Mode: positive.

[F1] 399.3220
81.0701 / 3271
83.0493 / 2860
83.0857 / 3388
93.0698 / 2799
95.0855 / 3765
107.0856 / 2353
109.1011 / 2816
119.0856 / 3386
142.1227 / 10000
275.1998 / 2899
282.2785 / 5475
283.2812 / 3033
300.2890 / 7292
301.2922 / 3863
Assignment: Small ions: 119.0856 C9H11+, 109.1011 C8H13+, 107.0856 C8H11+, 95.0855 C7H11+, 93.0698 C7H9+, 83.0857 C6H11+, 83.0493 C5H7O+, 81.0701 C6H9+. Formula candidates: C22H43N2O4+, score 0.40. It comes off at 329 s.

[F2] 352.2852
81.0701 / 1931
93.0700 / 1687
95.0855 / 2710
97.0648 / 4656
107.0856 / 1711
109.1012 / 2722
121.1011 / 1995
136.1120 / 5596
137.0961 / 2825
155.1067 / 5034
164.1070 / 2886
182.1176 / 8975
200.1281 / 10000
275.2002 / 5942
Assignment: Ion formula probably C21H38NO3+. It comes off at 328 s.
Assigned peaks: 81.0701 C6H9+; 93.0700 C7H9+; 95.0855 C7H11+; 97.0648 C6H9O+; 107.0856 C8H11+; 109.1012 C8H13+; 121.1011 C9H13+; 136.1120 C9H14N+; 137.0961 C9H13O+; 155.1067 C9H15O2+ (loss of C12H23NO); 164.1070 C10H14NO+ (loss of C11H24O2); 182.1176 C10H16NO2+ (loss of C11H22O); 200.1281 C10H18NO3+ (loss of C11H20); 275.2002 C18H27O2+ (loss of C3H11NO)

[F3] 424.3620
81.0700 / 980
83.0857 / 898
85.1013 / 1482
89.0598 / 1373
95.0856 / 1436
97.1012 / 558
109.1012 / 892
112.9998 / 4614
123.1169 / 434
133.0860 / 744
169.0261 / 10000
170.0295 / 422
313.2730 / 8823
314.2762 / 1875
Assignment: Ion formula probably C22H50NO6+. Much of the strong signal is not assigned to this ion. It comes off at 330 s.

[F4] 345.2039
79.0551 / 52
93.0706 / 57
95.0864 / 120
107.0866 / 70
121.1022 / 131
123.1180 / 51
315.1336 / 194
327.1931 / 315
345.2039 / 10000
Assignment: Likely formula C19H30O4 ([M+Na]+, ion C19H30NaO4+). It comes off at 324 s.
Assigned peaks: 79.0551 C6H7+; 93.0706 C7H9+; 95.0864 C7H11+; 327.1931 C19H28NaO3+ (loss of H2O); 345.2039 C19H30NaO4+ (precursor)

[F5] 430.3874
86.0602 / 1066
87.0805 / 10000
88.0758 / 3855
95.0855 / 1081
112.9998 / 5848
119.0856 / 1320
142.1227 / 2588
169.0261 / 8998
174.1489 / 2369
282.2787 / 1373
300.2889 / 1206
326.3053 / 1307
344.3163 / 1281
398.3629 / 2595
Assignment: Precursor loses CH4O to 398.3629. Small ions: 119.0856 C9H11+, 95.0855 C7H11+, 88.0758 C4H10NO+, 86.0602 C4H8NO+. It comes off at 330 s.

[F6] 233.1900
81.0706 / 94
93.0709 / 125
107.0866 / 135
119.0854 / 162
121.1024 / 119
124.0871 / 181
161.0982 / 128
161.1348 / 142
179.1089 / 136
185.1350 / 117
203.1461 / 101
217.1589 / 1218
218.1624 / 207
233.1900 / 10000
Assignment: Likely formula C16H24O ([M+H]+, ion C16H25O+). This scan alone may not settle the call. It comes off at 324 s.
Assigned peaks: 81.0706 C6H9+ (loss of C10H16O); 93.0709 C7H9+ (loss of C9H16O); 119.0854 C9H11+ (loss of C7H14O); 217.1589 C15H21O+ (loss of CH4); 233.1900 C16H25O+ (precursor)

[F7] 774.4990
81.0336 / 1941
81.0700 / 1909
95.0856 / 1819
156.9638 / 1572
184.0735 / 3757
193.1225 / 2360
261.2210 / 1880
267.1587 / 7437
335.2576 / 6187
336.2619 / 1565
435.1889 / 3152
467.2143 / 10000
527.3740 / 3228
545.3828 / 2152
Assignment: Small ions: 95.0856 C7H11+, 81.0700 C6H9+, 81.0336 C5H5O+. It comes off at 323 s.

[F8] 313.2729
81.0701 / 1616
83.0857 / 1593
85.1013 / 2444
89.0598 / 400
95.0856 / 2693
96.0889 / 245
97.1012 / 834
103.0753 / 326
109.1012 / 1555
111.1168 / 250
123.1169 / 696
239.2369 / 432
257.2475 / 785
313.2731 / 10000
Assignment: Likely the lipid MG 16:0 (C19H38O4, [M+H-H2O]+). It comes off at 327 s.
Assigned peaks: 81.0701 C6H9+; 83.0857 C6H11+; 85.1013 C6H13+; 95.0856 C7H11+; 97.1012 C7H13+; 103.0753 C5H11O2+; 109.1012 C8H13+; 111.1168 C8H15+; 123.1169 C9H15+ (loss of C10H22O3); 239.2369 C16H31O+ (loss of C3H6O2); 257.2475 C16H33O2+ (loss of C3H4O); 313.2731 C19H37O3+ (precursor)

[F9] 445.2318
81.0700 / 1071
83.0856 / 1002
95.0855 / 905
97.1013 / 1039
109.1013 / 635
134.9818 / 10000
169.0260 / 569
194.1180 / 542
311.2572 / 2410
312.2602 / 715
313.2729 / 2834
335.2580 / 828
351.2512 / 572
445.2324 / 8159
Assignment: Likely formula C20H39O7P ([M+Na]+, ion C20H39NaO7P+). It comes off at 326 s.
Chance of each structure for C20H39O7P [M+Na]+: CCCCCCC=CCCCCCCCC(=O)OCC(O)COP(=O)(O)OC (in silico): 12%; other: 88%
Assigned peaks: 81.0700 C6H9+; 83.0856 C6H11+; 95.0855 C7H11+; 97.1013 C7H13+; 109.1013 C8H13+; 134.9818 CH5NaO4P+; 313.2729 C19H37O3+ (loss of CH2NaO4P); 351.2512 C19H36NaO4+ (loss of CH3O3P); 445.2324 C20H39NaO7P+ (precursor)

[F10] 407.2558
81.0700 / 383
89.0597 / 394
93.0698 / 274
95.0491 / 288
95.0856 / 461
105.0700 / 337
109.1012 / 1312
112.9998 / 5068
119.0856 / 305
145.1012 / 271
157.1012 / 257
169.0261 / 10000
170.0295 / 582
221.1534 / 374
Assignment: Likely formula C20H39O6P ([M+H]+, ion C20H40O6P+). This scan alone may not settle the call. It comes off at 328 s.
Chance of each structure: CCCCCCCCCCCCCCCC(=O)OCC1COP(=O)(OC)O1 as [M+H]+ (in silico): 11%; CCCCCCCCCCCCCCCC(=O)OCC(O)COP(=O)(O)OC as [M+H-H2O]+: 6%; other: 83%
Assigned peaks: 95.0856 C7H11+; 109.1012 C8H13+; 112.9998 CH6O4P+; 169.0261 C4H10O5P+

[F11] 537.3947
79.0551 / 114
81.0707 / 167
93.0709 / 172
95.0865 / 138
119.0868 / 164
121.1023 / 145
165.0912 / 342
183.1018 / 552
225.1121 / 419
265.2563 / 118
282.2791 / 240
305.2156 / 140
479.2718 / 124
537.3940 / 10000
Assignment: Ion formula probably C30H58NaO4S+. This scan alone may not settle the call. It comes off at 323 s.
Assigned peaks: 79.0551 C6H7+; 81.0707 C6H9+; 93.0709 C7H9+; 95.0865 C7H11+; 165.0912 C10H13O2+; 183.1018 C10H15O3+; 305.2156 C16H33O3S+; 537.3940 C30H58NaO4S+ (precursor)

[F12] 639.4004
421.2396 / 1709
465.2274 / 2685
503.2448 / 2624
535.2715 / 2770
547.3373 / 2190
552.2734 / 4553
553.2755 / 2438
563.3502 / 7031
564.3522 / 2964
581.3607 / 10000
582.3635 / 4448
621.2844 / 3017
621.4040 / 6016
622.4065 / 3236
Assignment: Ion formula probably C40H56NaO5+. This scan alone may not settle the call. It comes off at 325 s.

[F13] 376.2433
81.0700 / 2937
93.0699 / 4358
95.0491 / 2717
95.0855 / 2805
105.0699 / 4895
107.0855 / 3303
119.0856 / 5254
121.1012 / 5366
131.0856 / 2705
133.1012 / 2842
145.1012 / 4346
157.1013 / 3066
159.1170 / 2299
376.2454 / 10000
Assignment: Small ions: 159.1170 C12H15+, 157.1013 C12H13+, 145.1012 C11H13+, 133.1012 C10H13+, 131.0856 C10H11+, 121.1012 C9H13+, 119.0856 C9H11+, 107.0855 C8H11+, 105.0699 C8H9+, 95.0855 C7H11+, 93.0699 C7H9+, 81.0700 C6H9+. Formula candidates: C17H34N3O6+, score 0.20. It comes off at 329 s.

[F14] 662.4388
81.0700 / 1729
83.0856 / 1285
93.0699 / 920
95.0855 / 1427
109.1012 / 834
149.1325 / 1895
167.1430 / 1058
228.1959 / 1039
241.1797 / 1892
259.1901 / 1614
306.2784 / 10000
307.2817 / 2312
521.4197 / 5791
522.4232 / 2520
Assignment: Ion formula probably C34H65NO9P+. It comes off at 324 s.
Assigned peaks: 81.0700 C6H9+; 83.0856 C6H11+; 93.0699 C7H9+; 95.0855 C7H11+; 109.1012 C8H13+; 149.1325 C11H17+; 167.1430 C11H19O+; 228.1959 C13H26NO2+; 241.1797 C14H25O3+; 259.1901 C14H27O4+; 306.2784 C20H36NO+; 521.4197 C32H57O5+ (loss of C2H8NO4P)

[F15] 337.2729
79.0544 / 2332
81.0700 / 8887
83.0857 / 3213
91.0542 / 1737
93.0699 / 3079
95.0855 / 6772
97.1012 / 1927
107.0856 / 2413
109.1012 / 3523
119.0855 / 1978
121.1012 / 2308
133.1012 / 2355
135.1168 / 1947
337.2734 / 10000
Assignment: Tentatively the lipid MG 18:2 (C21H38O4, [M+H-H2O]+). It comes off at 325 s.
Assigned peaks: 79.0544 C6H7+; 81.0700 C6H9+; 83.0857 C6H11+; 91.0542 C7H7+; 93.0699 C7H9+; 95.0855 C7H11+; 97.1012 C7H13+; 107.0856 C8H11+; 109.1012 C8H13+; 119.0855 C9H11+; 121.1012 C9H13+; 133.1012 C10H13+; 135.1168 C10H15+; 337.2734 C21H37O3+ (precursor)

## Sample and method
Sample origin: Zea mays with Bacillus subtilis
Acquired on: Q-Exactive
Preparation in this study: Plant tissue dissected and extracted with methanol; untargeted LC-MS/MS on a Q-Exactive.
Extract: methanol
Treatment: Bacillus subtilis inoculation
Material: corn plant tissue
Data set: Corn-Bacillus Interaction V
Accession: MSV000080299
